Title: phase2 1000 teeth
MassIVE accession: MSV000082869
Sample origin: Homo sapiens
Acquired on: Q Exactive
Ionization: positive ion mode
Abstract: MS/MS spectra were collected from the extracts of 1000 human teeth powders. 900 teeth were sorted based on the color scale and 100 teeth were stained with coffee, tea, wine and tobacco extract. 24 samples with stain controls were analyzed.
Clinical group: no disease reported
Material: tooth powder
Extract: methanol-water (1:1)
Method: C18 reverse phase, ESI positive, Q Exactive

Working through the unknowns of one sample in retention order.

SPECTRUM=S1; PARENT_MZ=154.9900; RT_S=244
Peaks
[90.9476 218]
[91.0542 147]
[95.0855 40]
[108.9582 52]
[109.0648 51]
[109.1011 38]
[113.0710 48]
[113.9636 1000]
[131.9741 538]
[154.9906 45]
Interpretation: Reads as inorganic or metal-containing ion. (p = 0.80)

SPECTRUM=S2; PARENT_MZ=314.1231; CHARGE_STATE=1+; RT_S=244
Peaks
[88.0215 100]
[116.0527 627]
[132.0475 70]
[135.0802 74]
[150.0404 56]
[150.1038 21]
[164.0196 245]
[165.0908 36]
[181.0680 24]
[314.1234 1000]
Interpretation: Candidate ion formulas, none certain: C15H24NO2S2+ 0.63. The first would be C15H23NO2S2 as [M+H]+. Under C15H24NO2S2+: fragments: 165.0908 C10H13O2+, 164.0196 C5H10NOS2+, 150.0404 C5H12NS2+, 135.0802 C9H11O+, 132.0475 C5H10NOS+, 116.0527 C5H10NS+, 88.0215 C3H6NS+.

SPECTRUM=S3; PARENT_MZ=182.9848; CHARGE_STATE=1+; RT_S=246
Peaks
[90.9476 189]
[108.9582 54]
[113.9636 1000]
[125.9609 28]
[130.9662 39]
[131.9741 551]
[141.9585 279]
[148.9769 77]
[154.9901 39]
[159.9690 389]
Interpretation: Reads as inorganic or metal-containing ion. (p = 0.80)

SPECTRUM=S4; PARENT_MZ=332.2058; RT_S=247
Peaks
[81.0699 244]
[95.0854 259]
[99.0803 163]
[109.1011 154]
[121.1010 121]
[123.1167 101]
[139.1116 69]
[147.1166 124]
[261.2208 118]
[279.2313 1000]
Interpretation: Ion formula probably C16H30NO6+. This scan alone may not settle the call. (p = 0.80).
Assigned peaks: 81.0699 C6H9+; 95.0854 C7H11+; 99.0803 C6H11O+; 109.1011 C8H13+; 121.1010 C9H13+; 123.1167 C9H15+; 139.1116 C9H15O+; 147.1166 C11H15+

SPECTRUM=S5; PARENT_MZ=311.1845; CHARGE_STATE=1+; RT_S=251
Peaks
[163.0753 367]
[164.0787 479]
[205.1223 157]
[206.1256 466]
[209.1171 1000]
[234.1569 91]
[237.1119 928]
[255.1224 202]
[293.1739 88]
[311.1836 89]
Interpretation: C17H27O5+; most likely C17H26O5 as [M+H]+. No structure assigned. (p = 0.77).
Assigned peaks: 163.0753 C10H11O2+; 205.1223 C13H17O2+; 209.1171 C12H17O3+; 237.1119 C13H17O4+ (C4H10O lost); 255.1224 C13H19O5+ (C4H8 lost); 293.1739 C17H25O4+ (H2O lost); 311.1836 C17H27O5+ (precursor)

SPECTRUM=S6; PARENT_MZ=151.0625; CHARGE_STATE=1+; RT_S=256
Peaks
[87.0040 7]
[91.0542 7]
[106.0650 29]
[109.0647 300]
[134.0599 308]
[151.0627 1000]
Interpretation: Fragments with one fitting formula: 109.0647 C7H9O+, 106.0650 C7H8N+.

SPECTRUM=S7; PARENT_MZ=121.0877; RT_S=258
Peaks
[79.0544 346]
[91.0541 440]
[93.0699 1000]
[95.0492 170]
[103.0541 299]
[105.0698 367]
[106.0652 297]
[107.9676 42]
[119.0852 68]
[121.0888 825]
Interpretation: Fragments with one fitting formula: 106.0652 C7H8N+, 105.0698 C8H9+, 93.0699 C7H9+, 91.0541 C7H7+, 79.0544 C6H7+. Often a marker: 91.0541 (benzyl or tropylium); isomers are possible.

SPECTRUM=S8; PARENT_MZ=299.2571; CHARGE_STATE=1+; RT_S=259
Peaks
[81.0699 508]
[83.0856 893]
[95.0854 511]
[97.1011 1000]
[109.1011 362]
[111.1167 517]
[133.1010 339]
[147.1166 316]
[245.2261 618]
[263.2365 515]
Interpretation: C18H35O3+; most likely C18H34O3 as [M+H]+. No structure assigned. (p = 0.80).
Assigned peaks: 81.0699 C6H9+; 83.0856 C6H11+; 95.0854 C7H11+; 97.1011 C7H13+; 109.1011 C8H13+; 111.1167 C8H15+; 133.1010 C10H13+; 147.1166 C11H15+; 245.2261 C18H29+ (3 H2O lost); 263.2365 C18H31O+ (2 H2O lost)
Ranked candidates for C18H34O3 [M+H]+: FA 18:1+1O, CCCCCCCCC1OC1CCCCCCCC(=O)O: 0.31; 10-Oxooctadecanoic acid, CCCCCCCCC(=O)CCCCCCCCC(=O)O: 0.05; 12-Oxooctadecanoic acid, CCCCCCC(=O)CCCCCCCCCCC(=O)O: 0.04; something else: 0.60

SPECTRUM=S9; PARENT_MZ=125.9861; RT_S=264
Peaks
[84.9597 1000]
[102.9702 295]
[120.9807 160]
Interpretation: Probably not a sample metabolite as such: calcium adduct ion, CaC3H4NO2+. (p = 0.65)

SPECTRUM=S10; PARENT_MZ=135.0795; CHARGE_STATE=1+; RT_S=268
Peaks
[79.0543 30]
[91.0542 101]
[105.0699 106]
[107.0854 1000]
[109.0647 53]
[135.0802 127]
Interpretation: C9H11O+; most likely C9H10O as [M+H]+. No structure assigned. Likely class: Benzene and substituted derivatives. (p = 0.88).
Assigned peaks: 91.0542 C7H7+ (C2H4O lost); 105.0699 C8H9+ (CH2O lost); 107.0854 C8H11+ (CO lost); 109.0647 C7H9O+ (C2H2 lost); 135.0802 C9H11O+ (precursor)
Ranked candidates for C9H10O [M+H]+: 3,4-Dimethylbenzaldehyde, Cc1ccc(C=O)cc1C: 0.15; 2,4-Dimethylbenzaldehyde, Cc1ccc(C=O)c(C)c1: 0.07; 3,5-Dimethylbenzaldehyde, Cc1cc(C)cc(C=O)c1: 0.04; something else: 0.74

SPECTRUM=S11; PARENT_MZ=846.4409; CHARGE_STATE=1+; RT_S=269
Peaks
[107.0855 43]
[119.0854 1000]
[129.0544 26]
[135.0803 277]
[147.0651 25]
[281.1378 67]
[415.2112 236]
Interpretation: Ion formula probably C48H64NO12+. This ion alone may not settle the call. (p = 0.68).
Assigned peaks: 107.0855 C8H11+; 119.0854 C9H11+; 135.0803 C9H11O+; 281.1378 C15H21O5+; 415.2112 C24H31O6+

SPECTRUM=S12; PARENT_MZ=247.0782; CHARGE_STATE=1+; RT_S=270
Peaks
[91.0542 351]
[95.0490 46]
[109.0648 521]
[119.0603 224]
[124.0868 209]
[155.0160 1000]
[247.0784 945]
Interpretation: [M+H]+ of C14H14O2S, probably 1-methyl-4-(4-methylphenyl)sulfonylbenzene, Cc1ccc(S(=O)(=O)c2ccc(C)cc2)cc1. Likely class: Benzene and substituted derivatives. (p = 0.73).
Assigned peaks: 91.0542 C7H7+ from *c1ccc(C)cc1; 95.0490 C6H7O+; 109.0648 C7H9O+; 155.0160 C7H7O2S+ from *S(=O)(=O)c1ccc(C)cc1; 247.0784 C14H15O2S+ (precursor)
Ranked candidates for C14H14O2S [M+H]+: 1-methyl-4-(4-methylphenyl)sulfonylbenzene, Cc1ccc(S(=O)(=O)c2ccc(C)cc2)cc1: 0.73; something else: 0.27

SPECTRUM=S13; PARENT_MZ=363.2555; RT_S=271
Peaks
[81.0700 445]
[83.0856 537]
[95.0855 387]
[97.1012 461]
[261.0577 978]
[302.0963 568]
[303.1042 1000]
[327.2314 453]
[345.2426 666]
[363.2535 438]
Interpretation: Fragments with one fitting formula: 97.1012 C7H13+, 95.0855 C7H11+, 83.0856 C6H11+, 81.0700 C6H9+.

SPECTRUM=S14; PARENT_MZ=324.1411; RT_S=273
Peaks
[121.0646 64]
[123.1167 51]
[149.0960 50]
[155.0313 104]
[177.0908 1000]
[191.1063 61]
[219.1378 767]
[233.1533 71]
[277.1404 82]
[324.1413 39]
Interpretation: Ion formula probably C14H23NNaO6+. (p = 0.70).
Assigned peaks: 121.0646 C8H9O+; 123.1167 C9H15+; 149.0960 C10H13O+; 155.0313 C5H8NaO4+; 177.0908 C11H13O2+; 191.1063 C12H15O2+; 324.1413 C14H23NNaO6+ (precursor)

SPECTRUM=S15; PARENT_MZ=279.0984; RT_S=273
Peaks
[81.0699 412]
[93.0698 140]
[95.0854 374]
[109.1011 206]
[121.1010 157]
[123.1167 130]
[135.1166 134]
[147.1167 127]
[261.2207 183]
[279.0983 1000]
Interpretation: Candidate ion formulas, none certain: C11H20O6P+ 0.35. Fragments with one fitting formula: 135.1166 C10H15+, 123.1167 C9H15+, 121.1010 C9H13+, 109.1011 C8H13+, 95.0854 C7H11+, 93.0698 C7H9+, 81.0699 C6H9+.
